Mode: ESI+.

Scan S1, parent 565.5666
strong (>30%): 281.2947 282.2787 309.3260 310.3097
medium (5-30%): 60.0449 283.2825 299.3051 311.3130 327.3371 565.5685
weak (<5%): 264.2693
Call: [M+H]+ of C36H72N2O2; probably N-[2-(hexadecanoylamino)ethyl]octadecanamide, CCCCCCCCCCCCCCCCCC(=O)NCCNC(=O)CCCCCCCCCCCCCCC or a near isomer. Likely class: Fatty Acyls. RT 7.2 min.
Candidates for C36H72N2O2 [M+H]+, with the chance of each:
N-[2-(hexadecanoylamino)ethyl]octadecanamide, CCCCCCCCCCCCCCCCCC(=O)NCCNC(=O)CCCCCCCCCCCCCCC 0.73
other 0.27

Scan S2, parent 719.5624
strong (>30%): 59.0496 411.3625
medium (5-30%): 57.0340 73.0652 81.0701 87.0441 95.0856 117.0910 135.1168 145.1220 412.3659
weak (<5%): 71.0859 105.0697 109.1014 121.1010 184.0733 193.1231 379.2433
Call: Low-mass fragments fit 135.1168 C10H15+, 117.0910 C6H13O2+, 95.0856 C7H11+, 87.0441 C4H7O2+, 81.0701 C6H9+, 73.0652 C4H9O+, 59.0496 C3H7O+, 57.0340 C3H5O+. Ranked ion formulas (unconfirmed): C47H75O5+ 0.20. RT 7.3 min.

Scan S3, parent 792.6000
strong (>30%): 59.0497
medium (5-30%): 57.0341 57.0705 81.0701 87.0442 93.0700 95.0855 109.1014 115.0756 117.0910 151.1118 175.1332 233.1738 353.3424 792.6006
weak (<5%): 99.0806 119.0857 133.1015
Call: Tentatively the lipid HexCer 38:2;O3 (C44H83NO9, [M+Na]+). Another ion of the same compound would help confirm this. RT 7.3 min.

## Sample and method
Species: Homo sapiens
Instrument: Q Exactive
Study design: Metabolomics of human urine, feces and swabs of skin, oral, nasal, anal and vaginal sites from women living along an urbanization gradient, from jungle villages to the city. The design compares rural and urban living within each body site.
Extract: ethanol-water (9:1)
Method: C18 positive ESI, Q Exactive
Material: anal region
Clinical group: healthy
Study: Amerindians UrbanizationGradient
